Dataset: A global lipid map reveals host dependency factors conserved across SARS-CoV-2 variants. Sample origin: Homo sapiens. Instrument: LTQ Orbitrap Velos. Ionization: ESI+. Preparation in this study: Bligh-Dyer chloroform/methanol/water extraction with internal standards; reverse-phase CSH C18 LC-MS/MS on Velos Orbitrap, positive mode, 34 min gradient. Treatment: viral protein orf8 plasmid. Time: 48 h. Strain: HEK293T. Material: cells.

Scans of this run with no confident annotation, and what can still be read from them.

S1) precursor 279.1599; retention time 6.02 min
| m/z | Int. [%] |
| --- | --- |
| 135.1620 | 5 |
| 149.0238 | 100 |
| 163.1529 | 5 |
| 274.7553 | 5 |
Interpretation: C16H23O4+; most likely C16H22O4 as [M+H]+. No structure assigned.
Possible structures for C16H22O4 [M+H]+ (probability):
Dibutyl phthalate, CCCCOC(=O)c1ccccc1C(=O)OCCCC: 0.30
Diisobutyl phthalate, CC(C)COC(=O)c1ccccc1C(=O)OCC(C)C: 0.10
Octyl hydrogen phthalate, CCCCCCCCOC(=O)c1ccccc1C(=O)O: 0.06
Butyl isobutyl phthalate, CCCCOC(=O)c1ccccc1C(=O)OCC(C)C: 0.03
not listed: 0.51
Peaks:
149.0238 C8H5O3+

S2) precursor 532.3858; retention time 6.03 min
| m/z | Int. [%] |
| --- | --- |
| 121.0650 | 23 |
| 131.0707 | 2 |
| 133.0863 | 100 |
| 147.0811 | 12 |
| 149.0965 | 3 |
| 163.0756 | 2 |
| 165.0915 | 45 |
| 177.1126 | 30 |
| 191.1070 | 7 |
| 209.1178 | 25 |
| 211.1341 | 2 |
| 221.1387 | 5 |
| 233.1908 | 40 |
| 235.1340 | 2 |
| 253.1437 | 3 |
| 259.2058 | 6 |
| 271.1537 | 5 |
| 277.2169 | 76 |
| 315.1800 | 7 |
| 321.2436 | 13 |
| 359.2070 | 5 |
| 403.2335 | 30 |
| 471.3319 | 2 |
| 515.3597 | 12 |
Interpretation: Likely CC(C)(C)CC(C)(C)c1ccc(OCCOCCOCCOCCOCCOCCOCCO)cc1 (C28H50O8, [M+NH4]+).
Possible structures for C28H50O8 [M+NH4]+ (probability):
CC(C)(C)CC(C)(C)c1ccc(OCCOCCOCCOCCOCCOCCOCCO)cc1: 0.74
not listed: 0.26
Peaks:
121.0650 C8H9O+
147.0811 C10H11O+
165.0915 C10H13O2+
191.1070 C12H15O2+
209.1178 C12H17O3+
233.1908 C16H25O+ (*CCOc1ccc(C(C)(C)CC(C)(C)C)cc1)
259.2058 C18H27O+
277.2169 C18H29O2+ (*CCOCCOc1ccc(C(C)(C)CC(C)(C)C)cc1)
315.1800 C16H27O6+
359.2070 C18H31O7+
403.2335 C20H35O8+ (*c1ccc(OCCOCCOCCOCCOCCOCCOCCO)cc1)
515.3597 C28H51O8+ (loss of NH3)

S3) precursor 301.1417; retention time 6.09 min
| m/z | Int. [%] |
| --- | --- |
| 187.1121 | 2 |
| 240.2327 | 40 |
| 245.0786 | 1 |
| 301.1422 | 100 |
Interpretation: Best ion formula, uncertain: C16H22NaO4+.

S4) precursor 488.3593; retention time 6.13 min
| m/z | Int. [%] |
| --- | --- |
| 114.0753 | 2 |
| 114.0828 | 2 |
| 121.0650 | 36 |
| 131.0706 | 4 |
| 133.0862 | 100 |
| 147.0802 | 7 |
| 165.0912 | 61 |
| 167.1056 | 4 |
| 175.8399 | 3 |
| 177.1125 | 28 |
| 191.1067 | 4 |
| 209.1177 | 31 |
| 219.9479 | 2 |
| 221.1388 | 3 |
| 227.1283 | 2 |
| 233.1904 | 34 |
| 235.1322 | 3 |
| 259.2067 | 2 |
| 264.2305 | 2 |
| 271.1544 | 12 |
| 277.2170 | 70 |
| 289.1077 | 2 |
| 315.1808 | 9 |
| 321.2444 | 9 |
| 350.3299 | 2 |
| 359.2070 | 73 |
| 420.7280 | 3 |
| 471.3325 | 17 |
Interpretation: Likely CC(C)(C)CC(C)(C)c1ccc(OCCOCCOCCOCCOCCOCCO)cc1 (C26H46O7, [M+NH4]+). Class: Benzene and substituted derivatives.
Possible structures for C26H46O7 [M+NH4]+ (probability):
CC(C)(C)CC(C)(C)c1ccc(OCCOCCOCCOCCOCCOCCO)cc1: 0.73
not listed: 0.27
Peaks:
121.0650 C8H9O+
131.0706 C6H11O3+
147.0802 C10H11O+
165.0912 C10H13O2+
191.1067 C12H15O2+
209.1177 C12H17O3+
233.1904 C16H25O+ (*CCOc1ccc(C(C)(C)CC(C)(C)C)cc1)
271.1544 C14H23O5+
315.1808 C16H27O6+
359.2070 C18H31O7+ (*c1ccc(OCCOCCOCCOCCOCCOCCO)cc1)
471.3325 C26H47O7+ (loss of NH3)

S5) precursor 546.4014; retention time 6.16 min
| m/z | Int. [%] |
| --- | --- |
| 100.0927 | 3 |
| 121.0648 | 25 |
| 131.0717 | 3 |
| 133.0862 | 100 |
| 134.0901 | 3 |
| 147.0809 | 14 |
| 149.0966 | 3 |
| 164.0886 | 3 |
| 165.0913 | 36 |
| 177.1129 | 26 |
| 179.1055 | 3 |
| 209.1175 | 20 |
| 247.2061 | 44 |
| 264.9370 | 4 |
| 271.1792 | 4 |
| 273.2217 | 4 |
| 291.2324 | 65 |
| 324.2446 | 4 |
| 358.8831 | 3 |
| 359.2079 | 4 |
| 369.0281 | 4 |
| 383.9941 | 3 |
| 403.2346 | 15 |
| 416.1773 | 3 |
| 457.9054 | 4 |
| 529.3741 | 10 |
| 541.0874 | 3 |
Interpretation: Tentatively CCCCCCCCCc1ccc(OCCOCCOCCOCCOCCOCCOCCO)cc1 or a related isomer (C29H52O8, [M+NH4]+).
Possible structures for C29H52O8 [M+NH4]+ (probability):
CCCCCCCCCc1ccc(OCCOCCOCCOCCOCCOCCOCCO)cc1: 0.21
CCCCCCC(C)(C)c1ccc(OCCOCCOCCOCCOCCOCCOCCO)cc1: 0.17
not listed: 0.62
Peaks:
121.0648 C8H9O+
147.0809 C10H11O+
165.0913 C10H13O2+
209.1175 C12H17O3+
247.2061 C17H27O+
273.2217 C19H29O+
291.2324 C19H31O2+
403.2346 C20H35O8+
529.3741 C29H53O8+ (loss of NH3)

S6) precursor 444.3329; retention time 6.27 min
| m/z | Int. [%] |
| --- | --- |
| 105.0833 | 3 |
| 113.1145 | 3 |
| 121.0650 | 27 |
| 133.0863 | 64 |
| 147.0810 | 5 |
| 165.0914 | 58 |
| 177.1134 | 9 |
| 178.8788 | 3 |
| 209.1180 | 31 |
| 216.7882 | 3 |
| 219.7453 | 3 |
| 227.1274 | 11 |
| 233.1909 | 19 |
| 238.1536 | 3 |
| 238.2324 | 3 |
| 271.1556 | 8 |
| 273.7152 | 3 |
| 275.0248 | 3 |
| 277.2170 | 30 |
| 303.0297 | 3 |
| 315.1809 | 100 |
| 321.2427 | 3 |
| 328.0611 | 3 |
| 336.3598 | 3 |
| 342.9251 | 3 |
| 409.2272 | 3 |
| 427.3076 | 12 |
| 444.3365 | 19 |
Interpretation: Likely CC(C)(C)CC(C)(C)c1ccc(OCCOCCOCCOCCOCCO)cc1 (C24H42O6, [M+NH4]+).
Possible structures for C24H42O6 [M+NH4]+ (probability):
CC(C)(C)CC(C)(C)c1ccc(OCCOCCOCCOCCOCCO)cc1: 0.71
CCCCCC(C)(C)c1ccc(OCCOCCOCCOCCOCCO)cc1: 0.04
not listed: 0.25
Peaks:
121.0650 C8H9O+
147.0810 C10H11O+
165.0914 C10H13O2+
209.1180 C12H17O3+
227.1274 C12H19O4+
233.1909 C16H25O+ (*CCOc1ccc(C(C)(C)CC(C)(C)C)cc1)
271.1556 C14H23O5+
315.1809 C16H27O6+ (*c1ccc(OCCOCCOCCOCCOCCO)cc1)
427.3076 C24H43O6+ (loss of NH3)
444.3365 precursor

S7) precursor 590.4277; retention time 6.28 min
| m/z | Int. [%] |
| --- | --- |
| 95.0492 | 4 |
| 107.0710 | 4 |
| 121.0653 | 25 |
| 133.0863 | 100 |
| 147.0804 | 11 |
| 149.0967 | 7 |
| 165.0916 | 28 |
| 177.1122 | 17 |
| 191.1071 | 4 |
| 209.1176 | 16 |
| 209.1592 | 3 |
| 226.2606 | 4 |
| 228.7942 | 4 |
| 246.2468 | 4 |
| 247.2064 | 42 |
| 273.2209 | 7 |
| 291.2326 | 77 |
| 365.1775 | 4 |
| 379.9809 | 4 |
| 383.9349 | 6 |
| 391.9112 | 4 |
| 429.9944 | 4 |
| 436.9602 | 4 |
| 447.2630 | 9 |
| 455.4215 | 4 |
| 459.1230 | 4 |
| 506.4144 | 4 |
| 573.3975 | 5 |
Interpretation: Tentatively CCCCCCCCCc1ccc(OCCOCCOCCOCCOCCOCCOCCOCCO)cc1 or a related isomer (C31H56O9, [M+NH4]+).
Possible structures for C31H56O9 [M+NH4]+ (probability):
CCCCCCCCCc1ccc(OCCOCCOCCOCCOCCOCCOCCOCCO)cc1: 0.29
CCC(C)CCC(CC)c1ccc(OCCOCCOCCOCCOCCOCCOCCOCCO)cc1: 0.04
CCCCCCC(C)(C)c1ccc(OCCOCCOCCOCCOCCOCCOCCOCCO)cc1: 0.04
CCCCC(CCCC)c1ccc(OCCOCCOCCOCCOCCOCCOCCOCCO)cc1: 0.03
not listed: 0.60
Peaks:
121.0653 C8H9O+
147.0804 C10H11O+
149.0967 C10H13O+
165.0916 C10H13O2+
209.1176 C12H17O3+
247.2064 C17H27O+
291.2326 C19H31O2+

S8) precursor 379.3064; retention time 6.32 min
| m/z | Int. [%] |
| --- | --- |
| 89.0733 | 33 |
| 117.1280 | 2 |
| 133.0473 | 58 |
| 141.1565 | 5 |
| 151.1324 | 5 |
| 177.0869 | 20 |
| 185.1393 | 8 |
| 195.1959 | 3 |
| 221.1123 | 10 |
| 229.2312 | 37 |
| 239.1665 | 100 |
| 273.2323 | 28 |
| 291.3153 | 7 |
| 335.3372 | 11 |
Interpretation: Ion formula C20H43O6+; adduct and structure open. This scan alone may not settle the call. Some main peaks are unassigned, so the spectrum may be mixed.

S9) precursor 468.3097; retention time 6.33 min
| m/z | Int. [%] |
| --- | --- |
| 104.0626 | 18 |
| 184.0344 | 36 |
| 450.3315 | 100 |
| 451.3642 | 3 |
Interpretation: Ion formula C22H47NO7P+; adduct and structure open. This scan alone may not settle the call. Some main peaks are unassigned, so the spectrum may be mixed.

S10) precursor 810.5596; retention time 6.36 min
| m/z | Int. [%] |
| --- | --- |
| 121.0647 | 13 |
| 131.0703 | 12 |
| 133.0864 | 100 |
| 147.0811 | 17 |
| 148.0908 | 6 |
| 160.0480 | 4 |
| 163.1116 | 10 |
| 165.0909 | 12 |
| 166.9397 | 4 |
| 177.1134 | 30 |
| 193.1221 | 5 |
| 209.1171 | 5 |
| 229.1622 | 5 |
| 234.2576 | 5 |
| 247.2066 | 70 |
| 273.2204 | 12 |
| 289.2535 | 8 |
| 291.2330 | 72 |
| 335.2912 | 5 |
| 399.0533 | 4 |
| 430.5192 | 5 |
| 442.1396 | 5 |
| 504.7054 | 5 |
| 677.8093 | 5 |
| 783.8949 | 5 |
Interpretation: Tentatively CCCCCCCCCc1ccc(OCCOCCOCCOCCOCCOCCOCCOCCOCCOCCOCCOCCOCCO)cc1 or a related isomer (C41H76O14, [M+NH4]+). Class: Phenol ethers.
Possible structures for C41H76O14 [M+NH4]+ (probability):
CCCCCCCCCc1ccc(OCCOCCOCCOCCOCCOCCOCCOCCOCCOCCOCCOCCOCCO)cc1: 0.38
CCC(C)CCC(CC)c1ccc(OCCOCCOCCOCCOCCOCCOCCOCCOCCOCCOCCOCCOCCO)cc1: 0.06
CCCCCCC(C)(C)c1ccc(OCCOCCOCCOCCOCCOCCOCCOCCOCCOCCOCCOCCOCCO)cc1: 0.05
CCCCCC(C)(CC)c1ccc(OCCOCCOCCOCCOCCOCCOCCOCCOCCOCCOCCOCCOCCO)cc1: 0.04
not listed: 0.47
Peaks:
121.0647 C8H9O+
131.0703 C6H11O3+
133.0864 C6H13O3+
147.0811 C10H11O+
163.1116 C11H15O+
165.0909 C10H13O2+
177.1134 C8H17O4+
193.1221 C12H17O2+
209.1171 C12H17O3+
247.2066 C17H27O+
289.2535 C20H33O+
291.2330 C19H31O2+

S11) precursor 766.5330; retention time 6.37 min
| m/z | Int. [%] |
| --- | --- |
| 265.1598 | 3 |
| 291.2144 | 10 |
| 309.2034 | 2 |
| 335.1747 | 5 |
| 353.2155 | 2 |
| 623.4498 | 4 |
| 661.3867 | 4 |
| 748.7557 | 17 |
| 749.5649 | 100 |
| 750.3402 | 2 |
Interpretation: Ion formula C39H76NO13+; adduct and structure open. This scan alone may not settle the call. Some main peaks are unassigned, so the spectrum may be mixed.

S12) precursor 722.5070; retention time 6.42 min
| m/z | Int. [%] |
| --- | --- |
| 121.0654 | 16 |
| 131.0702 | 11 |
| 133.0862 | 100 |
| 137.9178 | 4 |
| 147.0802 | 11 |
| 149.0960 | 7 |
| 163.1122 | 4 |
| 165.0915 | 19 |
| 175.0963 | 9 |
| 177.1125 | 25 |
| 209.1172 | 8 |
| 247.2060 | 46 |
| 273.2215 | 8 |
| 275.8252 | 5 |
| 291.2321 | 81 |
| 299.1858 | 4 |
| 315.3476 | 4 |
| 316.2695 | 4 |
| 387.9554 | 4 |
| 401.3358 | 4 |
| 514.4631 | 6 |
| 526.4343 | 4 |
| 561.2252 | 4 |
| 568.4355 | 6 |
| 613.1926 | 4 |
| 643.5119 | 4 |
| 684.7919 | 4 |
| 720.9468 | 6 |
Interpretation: Tentatively CCCCCCCCCc1ccc(OCCOCCOCCOCCOCCOCCOCCOCCOCCOCCOCCO)cc1 or a related isomer (C37H68O12, [M+NH4]+). Class: Phenol ethers.
Possible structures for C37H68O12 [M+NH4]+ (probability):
CCCCCCCCCc1ccc(OCCOCCOCCOCCOCCOCCOCCOCCOCCOCCOCCO)cc1: 0.39
CCCCCCC(C)(C)c1ccc(OCCOCCOCCOCCOCCOCCOCCOCCOCCOCCOCCO)cc1: 0.05
CCC(C)CCC(CC)c1ccc(OCCOCCOCCOCCOCCOCCOCCOCCOCCOCCOCCO)cc1: 0.05
CCCCCC(C)(CC)c1ccc(OCCOCCOCCOCCOCCOCCOCCOCCOCCOCCOCCO)cc1: 0.04
not listed: 0.47
Peaks:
121.0654 C8H9O+
131.0702 C6H11O3+
133.0862 C6H13O3+
147.0802 C10H11O+
149.0960 C10H13O+
163.1122 C11H15O+
165.0915 C10H13O2+
175.0963 C8H15O4+
177.1125 C8H17O4+
209.1172 C12H17O3+
247.2060 C17H27O+
273.2215 C19H29O+
291.2321 C19H31O2+
299.1858 C16H27O5+
514.4631 C34H60NO2+

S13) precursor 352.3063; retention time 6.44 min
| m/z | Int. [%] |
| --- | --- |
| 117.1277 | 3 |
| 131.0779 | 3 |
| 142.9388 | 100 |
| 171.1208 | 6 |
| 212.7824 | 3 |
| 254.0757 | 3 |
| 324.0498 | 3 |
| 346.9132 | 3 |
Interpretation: Best ion formula, uncertain: C18H42NO5+. This ion alone may not settle the call. Some main peaks are unassigned, so the spectrum may be mixed.

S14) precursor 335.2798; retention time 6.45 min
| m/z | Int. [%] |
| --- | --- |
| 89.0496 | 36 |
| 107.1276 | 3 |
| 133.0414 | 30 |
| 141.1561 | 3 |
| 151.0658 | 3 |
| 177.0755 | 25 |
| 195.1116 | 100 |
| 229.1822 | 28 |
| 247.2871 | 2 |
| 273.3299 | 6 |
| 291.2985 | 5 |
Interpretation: Ion formula C18H39O5+; adduct and structure open. This scan alone may not settle the call. Some main peaks are unassigned, so the spectrum may be mixed.

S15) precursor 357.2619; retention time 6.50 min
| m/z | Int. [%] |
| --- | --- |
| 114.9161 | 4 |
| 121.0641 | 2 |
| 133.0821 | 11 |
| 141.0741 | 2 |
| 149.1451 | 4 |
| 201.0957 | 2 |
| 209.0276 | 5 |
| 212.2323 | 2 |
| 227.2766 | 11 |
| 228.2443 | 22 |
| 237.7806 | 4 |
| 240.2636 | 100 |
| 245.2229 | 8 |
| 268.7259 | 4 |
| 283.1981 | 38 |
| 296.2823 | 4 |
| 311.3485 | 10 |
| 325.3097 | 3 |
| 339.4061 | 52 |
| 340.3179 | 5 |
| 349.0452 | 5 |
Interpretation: Ion formula C18H38NaO5+; adduct and structure open. This ion alone may not settle the call. Some main peaks are unassigned, so the spectrum may be mixed.
